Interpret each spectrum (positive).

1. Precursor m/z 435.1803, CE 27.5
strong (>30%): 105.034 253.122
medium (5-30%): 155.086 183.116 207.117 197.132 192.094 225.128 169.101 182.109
Ion C26H27O6+, likely [M+H]+ of C26H26O6; structure open. (p = 0.70).
Fragment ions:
- 253.122: C17H17O2+
- 225.128: C16H17O+
- 207.117: C16H15+
- 197.132: C15H17+
- 192.094: C15H12+•
- 183.116: C14H15+
- 182.109: C14H14+•
- 169.101: C13H13+
- 155.086: C12H11+
- 105.034: C7H5O+

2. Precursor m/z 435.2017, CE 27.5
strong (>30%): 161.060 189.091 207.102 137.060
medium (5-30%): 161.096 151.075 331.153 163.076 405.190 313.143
Ion C23H31O8+, likely [M+H]+ of C23H30O8; structure open. (p = 0.74).
Candidates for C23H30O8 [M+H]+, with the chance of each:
- COc1cc(C2Oc3c(OC)cc(CCCO)cc3C2CO)ccc1OC(CO)CO (0.26)
- COc1cc(C2Oc3c(OC)cc(CCCO)cc3C2CO)ccc1OC(O)CCO (0.05)
- not listed (0.69)
Fragment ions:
- 405.190: C22H29O7+ loss of CH2O
- 313.143: C19H21O4+
- 207.102: C12H15O3+
- 189.091: C12H13O2+
- 163.076: C10H11O2+
- 161.096: C11H13O+
- 161.060: C10H9O2+
- 151.075: C9H11O2+
- 137.060: C8H9O2+

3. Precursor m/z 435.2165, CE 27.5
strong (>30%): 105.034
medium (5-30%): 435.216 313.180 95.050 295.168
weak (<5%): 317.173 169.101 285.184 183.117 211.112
Tentative composition C27H31O5+. (p = 0.81).
Fragment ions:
- 435.216: C27H31O5+ precursor
- 313.180: C20H25O3+
- 169.101: C13H13+
- 105.034: C7H5O+
- 95.050: C6H7O+

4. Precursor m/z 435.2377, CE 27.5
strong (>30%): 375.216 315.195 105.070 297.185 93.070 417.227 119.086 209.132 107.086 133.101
Ion formula C24H35O7+; adduct and structure open. (p = 1.00).
Fragment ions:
- 417.227: C24H33O6+ loss of H2O
- 315.195: C20H27O3+
- 297.185: C20H25O2+
- 209.132: C16H17+
- 133.101: C10H13+
- 119.086: C9H11+
- 107.086: C8H11+
- 105.070: C8H9+
- 93.070: C7H9+

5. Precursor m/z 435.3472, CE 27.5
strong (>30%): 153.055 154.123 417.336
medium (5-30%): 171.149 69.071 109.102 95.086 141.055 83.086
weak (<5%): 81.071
Mass differences fit H2O to 417.336. Low-mass fragments fit 171.149 C9H19N2O+, 154.123 C9H16NO+, 153.055 C8H9O3+, 141.055 C7H9O3+, 109.102 C8H13+. Formula: undetermined. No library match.

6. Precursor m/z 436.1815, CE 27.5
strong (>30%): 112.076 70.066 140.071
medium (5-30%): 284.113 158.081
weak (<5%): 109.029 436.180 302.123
Tentative composition C18H30NO11+. (p = 0.53).
Fragment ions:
- 436.180: C18H30NO11+ precursor
- 284.113: C13H18NO6+
- 158.081: C7H12NO3+
- 140.071: C7H10NO2+
- 112.076: C6H10NO+
- 109.029: C6H5O2+
- 70.066: C4H8N+

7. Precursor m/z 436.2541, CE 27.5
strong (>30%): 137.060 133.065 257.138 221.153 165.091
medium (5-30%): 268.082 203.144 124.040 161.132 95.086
Tentative composition C20H38NO9+. (p = 0.63).
Fragment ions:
- 257.138: C13H21O5+
- 221.153: C14H21O2+
- 203.144: C14H19O+
- 165.091: C10H13O2+
- 161.132: C12H17+
- 137.060: C8H9O2+
- 133.065: C9H9O+
- 95.086: C7H11+

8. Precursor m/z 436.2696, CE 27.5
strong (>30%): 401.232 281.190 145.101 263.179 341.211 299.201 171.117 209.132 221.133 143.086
Ion C24H38NO6+, likely [M+NH4]+ of C24H34O6; structure open. (p = 0.84).
Fragment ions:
- 401.232: C24H33O5+ loss of H2O + NH3
- 341.211: C22H29O3+ loss of C2H9NO3
- 299.201: C20H27O2+
- 221.133: C17H17+
- 209.132: C16H17+
- 171.117: C13H15+
- 145.101: C11H13+
- 143.086: C11H11+

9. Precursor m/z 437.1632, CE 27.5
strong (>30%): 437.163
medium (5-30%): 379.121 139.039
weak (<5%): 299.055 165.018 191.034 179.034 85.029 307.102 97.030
Low-mass fragments fit 139.039 C7H7O3+, 85.029 C4H5O2+. Formula: undetermined. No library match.

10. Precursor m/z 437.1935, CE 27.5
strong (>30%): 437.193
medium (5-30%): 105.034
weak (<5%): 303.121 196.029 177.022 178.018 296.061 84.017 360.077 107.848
Tentative composition C24H30NaO6+. (p = 0.75).
Fragment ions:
- 437.193: C24H30NaO6+ precursor
- 303.121: C15H20NaO5+
- 105.034: C7H5O+

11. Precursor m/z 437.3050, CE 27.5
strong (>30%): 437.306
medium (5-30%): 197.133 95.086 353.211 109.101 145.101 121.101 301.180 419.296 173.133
Tentative composition C29H41O3+. (p = 0.57).
Fragment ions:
- 437.306: C29H41O3+ precursor
- 419.296: C29H39O2+ loss of H2O
- 353.211: C23H29O3+ loss of C6H12
- 301.180: C19H25O3+
- 197.133: C15H17+
- 173.133: C13H17+
- 145.101: C11H13+
- 121.101: C9H13+
- 109.101: C8H13+
- 95.086: C7H11+

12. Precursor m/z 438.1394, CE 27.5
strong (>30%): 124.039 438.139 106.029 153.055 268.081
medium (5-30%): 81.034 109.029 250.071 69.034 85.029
Ion C20H24NO10+, likely [M+H]+ of C20H23NO10; structure open. Likely class: Organooxygen compounds. (p = 0.74).
Fragment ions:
- 438.139: C20H24NO10+ precursor
- 268.081: C12H14NO6+
- 250.071: C12H12NO5+
- 153.055: C8H9O3+
- 124.039: C6H6NO2+
- 109.029: C6H5O2+
- 106.029: C6H4NO+
- 85.029: C4H5O2+
- 81.034: C5H5O+
- 69.034: C4H5O+

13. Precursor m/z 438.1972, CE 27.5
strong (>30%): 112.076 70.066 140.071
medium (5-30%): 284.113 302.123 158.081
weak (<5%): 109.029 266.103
Ion C18H32NO11+, likely [M+H]+ of C18H31NO11; structure open. (p = 0.83).
Fragment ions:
- 302.123: C13H20NO7+
- 158.081: C7H12NO3+
- 140.071: C7H10NO2+
- 112.076: C6H10NO+
- 109.029: C6H5O2+
- 70.066: C4H8N+

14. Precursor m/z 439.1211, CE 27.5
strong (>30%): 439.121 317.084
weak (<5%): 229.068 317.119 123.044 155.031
Tentatively O=C(OC1OC(COC2OCC(O)C(O)C2O)C(O)C(O)C1O)c1ccccc1 or a related isomer (C18H24O11, [M+Na]+). Likely class: Organooxygen compounds. (p = 0.51).
Candidates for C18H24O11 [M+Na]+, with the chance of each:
- O=C(OC1OC(COC2OCC(O)C(O)C2O)C(O)C(O)C1O)c1ccccc1 (0.31)
- Paeonicluside, O=Cc1ccccc1OC1OC(COC2OCC(O)C(O)C2O)C(O)C(O)C1O (0.05)
- O=C(OC1OC(COC2OCC(O)(CO)C2O)C(O)C(O)C1O)c1ccccc1 (in silico) (0.04)
- not listed (0.60)
Fragment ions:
- 439.121: C18H24NaO11+ precursor
- 317.084: C11H18NaO9+
- 229.068: C8H14NaO6+

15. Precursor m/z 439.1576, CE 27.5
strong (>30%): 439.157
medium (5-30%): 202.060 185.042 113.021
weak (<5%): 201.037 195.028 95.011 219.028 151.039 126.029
Tentative composition C19H28NaO10+. (p = 0.86).
Fragment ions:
- 439.157: C19H28NaO10+ precursor
- 219.028: C11H7O5+
- 202.060: C10H11NaO3+•
- 201.037: C6H10NaO6+
- 195.028: C9H7O5+
- 185.042: C6H10NaO5+
- 151.039: C8H7O3+
- 113.021: C3H6NaO3+
- 95.011: C3H4NaO2+

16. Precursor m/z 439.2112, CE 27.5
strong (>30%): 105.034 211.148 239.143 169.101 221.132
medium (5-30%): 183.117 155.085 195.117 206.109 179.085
Tentatively COC(=O)C12C(=O)C3C4CC(CC4O)C3C(OC(=O)c3ccccc3)C1C(C)C=CC2C or a related isomer (C26H30O6, [M+H]+). (p = 0.51).
Candidates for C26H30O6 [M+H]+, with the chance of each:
- COC(=O)C12C(=O)C3C4CC(O)C(C4)C3C(OC(=O)c3ccccc3)C1C(C)C=CC2C (0.15)
- COC(=O)C12C(=O)C3C4CC(CC4O)C3C(OC(=O)c3ccccc3)C1C(C)C=CC2C (0.10)
- not listed (0.75)
Fragment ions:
- 239.143: C17H19O+
- 211.148: C16H19+
- 206.109: C16H14+•
- 195.117: C15H15+
- 183.117: C14H15+
- 179.085: C14H11+
- 169.101: C13H13+
- 155.085: C12H11+
- 105.034: C7H5O+

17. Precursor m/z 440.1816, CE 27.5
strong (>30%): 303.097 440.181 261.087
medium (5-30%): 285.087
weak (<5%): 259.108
Ion C23H26N3O6+, likely [M+H]+ of C23H25N3O6; structure open. (p = 0.71).
Fragment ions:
- 440.181: C23H26N3O6+ precursor
- 303.097: C15H15N2O5+
- 285.087: C15H13N2O4+
- 261.087: C13H13N2O4+

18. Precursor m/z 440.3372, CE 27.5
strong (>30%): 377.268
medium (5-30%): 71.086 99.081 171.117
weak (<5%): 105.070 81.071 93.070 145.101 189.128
Tentative composition C25H46NO5+. (p = 0.90).
Fragment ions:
- 377.268: C23H37O4+ loss of C2H9NO
- 171.117: C13H15+
- 105.070: C8H9+
- 99.081: C6H11O+
- 81.071: C6H9+
- 71.086: C5H11+

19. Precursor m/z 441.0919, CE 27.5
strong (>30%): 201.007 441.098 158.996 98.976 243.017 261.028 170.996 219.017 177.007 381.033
Reads as metal adduct ion. (p = 0.61).

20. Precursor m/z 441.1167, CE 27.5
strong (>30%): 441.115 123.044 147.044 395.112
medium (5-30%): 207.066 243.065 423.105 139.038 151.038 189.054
Mass differences fit CH2O2 to 395.112. Low-mass fragments fit 123.044 C7H7O2+. Ranked ion formulas (unconfirmed): C17H22N4O8P+ 0.23. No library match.

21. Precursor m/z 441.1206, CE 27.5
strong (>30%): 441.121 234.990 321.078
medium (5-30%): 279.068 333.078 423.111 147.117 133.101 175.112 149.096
Mass differences fit H2O to 423.111, C6H10O5 to 279.068. Low-mass fragments fit 149.096 C10H13O+, 147.117 C11H15+, 133.101 C10H13+. Ranked ion formulas (unconfirmed): C19H22N4NaO5S+ 0.08. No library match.

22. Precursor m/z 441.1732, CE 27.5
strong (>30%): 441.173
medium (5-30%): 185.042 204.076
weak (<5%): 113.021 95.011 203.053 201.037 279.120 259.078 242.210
Tentatively COc1cc(CCCO)ccc1OC(CO)COC1OC(CO)C(O)C(O)C1O or a related isomer (C19H30O10, [M+Na]+). (p = 0.51).
Candidates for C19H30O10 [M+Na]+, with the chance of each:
- COc1cc(CCCO)ccc1OC(CO)COC1OC(CO)C(O)C(O)C1O (0.17)
- CCC(O)c1ccc(OC(CO)COC2OC(CO)C(O)C(O)C2O)c(OC)c1 (0.04)
- not listed (0.79)
Fragment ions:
- 441.173: C19H30NaO10+ precursor
- 279.120: C13H20NaO5+
- 204.076: C10H13NaO3+•
- 203.053: C6H12NaO6+
- 201.037: C6H10NaO6+
- 185.042: C6H10NaO5+
- 113.021: C3H6NaO3+
- 95.011: C3H4NaO2+

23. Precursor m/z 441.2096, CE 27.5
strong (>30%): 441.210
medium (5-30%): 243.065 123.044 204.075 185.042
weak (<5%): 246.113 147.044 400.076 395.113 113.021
Low-mass fragments fit 123.044 C7H7O2+. Formula: undetermined. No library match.

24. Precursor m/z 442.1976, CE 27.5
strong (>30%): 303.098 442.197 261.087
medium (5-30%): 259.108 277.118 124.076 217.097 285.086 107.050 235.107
Ion C23H28N3O6+, likely [M+H]+ of C23H27N3O6; structure open. (p = 0.72).
Fragment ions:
- 442.197: C23H28N3O6+ precursor
- 303.098: C15H15N2O5+
- 285.086: C15H13N2O4+
- 277.118: C14H17N2O4+
- 261.087: C13H13N2O4+
- 259.108: C14H15N2O3+
- 235.107: C12H15N2O3+
- 217.097: C12H13N2O2+
- 124.076: C7H10NO+
- 107.050: C7H7O+

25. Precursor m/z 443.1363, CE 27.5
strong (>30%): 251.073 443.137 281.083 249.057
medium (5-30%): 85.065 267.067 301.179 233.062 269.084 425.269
Mass differences fit C6H10O5 to 281.083. Ranked ion formulas (unconfirmed): C19H24N4NaO5S+ 0.08. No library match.

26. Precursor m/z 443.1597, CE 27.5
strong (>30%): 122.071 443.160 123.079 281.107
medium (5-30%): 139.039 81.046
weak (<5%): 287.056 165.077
Tentative composition C18H27N4O7S+. (p = 0.67).
Candidates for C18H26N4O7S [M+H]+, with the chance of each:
- Cc1ncc(Cn2c(C)c(CCOC3OC(CO)C(O)C(O)C3O)sc2=O)c(N)n1 (in silico) (0.17)
- not listed (0.83)
Fragment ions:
- 443.160: C18H27N4O7S+ precursor
- 281.107: C12H17N4O2S+
- 139.039: C7H7O3+
- 123.079: C6H9N3+•
- 122.071: C6H8N3+
- 81.046: C4H5N2+

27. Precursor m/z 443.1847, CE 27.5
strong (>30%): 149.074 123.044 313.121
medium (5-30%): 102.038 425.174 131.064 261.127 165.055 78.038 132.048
Mass differences fit H2O to 425.174. Ranked ion formulas (unconfirmed): C20H31N2O7S+ 0.76. If right, neutral C20H30N2O7S, [M+H]+. Under C20H31N2O7S+: assigned ions: 425.174 C20H29N2O6S+, 313.121 C14H21N2O4S+, 261.127 C11H21N2O3S+, 165.055 C9H9O3+, 149.074 C5H13N2OS+, 132.048 C5H10NOS+, 131.064 C5H11N2S+, 123.044 C7H7O2+, 102.038 C4H8NS+, 78.038 C2H8NS+. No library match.

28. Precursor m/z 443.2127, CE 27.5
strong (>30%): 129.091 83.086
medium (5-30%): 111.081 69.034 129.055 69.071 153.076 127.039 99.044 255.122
Tentative composition C18H35O12+. (p = 0.60).
Fragment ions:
- 153.076: C5H13O5+
- 129.091: C7H13O2+
- 129.055: C6H9O3+
- 127.039: C6H7O3+
- 111.081: C7H11O+
- 99.044: C5H7O2+
- 83.086: C6H11+
- 69.071: C5H9+
- 69.034: C4H5O+

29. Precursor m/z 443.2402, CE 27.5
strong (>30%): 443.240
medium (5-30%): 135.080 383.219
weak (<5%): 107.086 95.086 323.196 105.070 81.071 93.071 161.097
Tentative composition C24H36NaO6+. (p = 0.85).
Fragment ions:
- 443.240: C24H36NaO6+ precursor
- 383.219: C22H32NaO4+ loss of C2H4O2
- 135.080: C9H11O+
- 107.086: C8H11+
- 95.086: C7H11+

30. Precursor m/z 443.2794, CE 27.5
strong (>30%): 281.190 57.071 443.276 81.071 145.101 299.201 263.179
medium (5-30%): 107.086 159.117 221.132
Low-mass fragments fit 159.117 C12H15+, 145.101 C11H13+, 107.086 C8H11+. Formula: undetermined. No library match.

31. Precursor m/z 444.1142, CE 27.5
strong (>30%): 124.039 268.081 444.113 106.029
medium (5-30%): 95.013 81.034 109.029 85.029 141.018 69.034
Tentative composition C18H22NO12+. Likely class: Organooxygen compounds. (p = 0.79).
Fragment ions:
- 444.113: C18H22NO12+ precursor
- 268.081: C12H14NO6+
- 141.018: C6H5O4+
- 124.039: C6H6NO2+
- 109.029: C6H5O2+
- 106.029: C6H4NO+
- 95.013: C5H3O2+
- 85.029: C4H5O2+
- 81.034: C5H5O+
- 69.034: C4H5O+

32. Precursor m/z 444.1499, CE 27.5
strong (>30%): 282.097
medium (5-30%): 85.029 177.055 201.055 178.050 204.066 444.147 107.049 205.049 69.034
Ion C19H26NO11+, likely [M+H]+ of C19H25NO11; structure open. (p = 0.84).
Fragment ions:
- 444.147: C19H26NO11+ precursor
- 282.097: C13H16NO6+
- 205.049: C11H9O4+
- 204.066: C11H10NO3+
- 201.055: C12H9O3+
- 178.050: C9H8NO3+
- 177.055: C10H9O3+
- 107.049: C7H7O+
- 85.029: C4H5O2+
- 69.034: C4H5O+

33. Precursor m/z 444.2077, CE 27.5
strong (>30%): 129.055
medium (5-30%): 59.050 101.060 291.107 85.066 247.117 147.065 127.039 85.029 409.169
Ion C17H34NO12+, likely [M+NH4]+ of C17H30O12; structure open. (p = 0.72).
Candidates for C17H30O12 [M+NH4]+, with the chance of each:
- CCC(C)C(=O)OCC1OC(OC2OC(CO)C(O)C(O)C2O)C(O)C(O)C1O (0.04)
- CCC(C)C(=O)OC1C(O)C(CO)OC(OC2OC(CO)C(O)C(O)C2O)C1O (0.04)
- CC1OC(OCCOC2CC(CO)C(O)C(OCC(=O)O)C2O)C(O)C(O)C1O (0.03)
- not listed (0.89)
Fragment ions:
- 247.117: C11H19O6+
- 147.065: C6H11O4+
- 129.055: C6H9O3+
- 127.039: C6H7O3+
- 101.060: C5H9O2+
- 85.066: C5H9O+
- 85.029: C4H5O2+
- 59.050: C3H7O+

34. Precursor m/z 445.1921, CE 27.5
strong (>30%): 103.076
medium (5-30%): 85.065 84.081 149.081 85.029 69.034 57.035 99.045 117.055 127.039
Low-mass fragments fit 149.081 C6H13O4+, 127.039 C6H7O3+, 117.055 C5H9O3+, 103.076 C5H11O2+, 99.045 C5H7O2+. Formula: undetermined. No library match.

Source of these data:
Study organism: Taxus wallichiana var. chinensis
MS platform: Q Exactive
Project: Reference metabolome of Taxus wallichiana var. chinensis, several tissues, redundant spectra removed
